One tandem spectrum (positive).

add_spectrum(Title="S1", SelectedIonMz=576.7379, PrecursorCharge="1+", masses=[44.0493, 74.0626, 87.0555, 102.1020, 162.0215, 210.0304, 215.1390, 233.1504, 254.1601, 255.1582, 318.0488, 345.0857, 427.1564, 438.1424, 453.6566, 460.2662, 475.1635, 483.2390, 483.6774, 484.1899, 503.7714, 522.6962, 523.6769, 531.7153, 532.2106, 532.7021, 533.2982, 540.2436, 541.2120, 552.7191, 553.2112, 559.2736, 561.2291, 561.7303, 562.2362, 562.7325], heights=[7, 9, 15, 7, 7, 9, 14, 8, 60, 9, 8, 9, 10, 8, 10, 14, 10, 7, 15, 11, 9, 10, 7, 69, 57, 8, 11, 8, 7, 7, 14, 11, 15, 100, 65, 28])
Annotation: Mass differences fit CH3NO to 531.7153. By mass alone: 102.1020 C4H12N3+, 87.0555 C3H7N2O+, 44.0493 C2H6N+.

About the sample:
Source: Homo sapiens
Mass spectrometer: 6545 Q-TOF LC/MS
Title: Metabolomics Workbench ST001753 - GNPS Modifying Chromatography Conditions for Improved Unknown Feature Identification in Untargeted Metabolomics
Keywords: GNPS
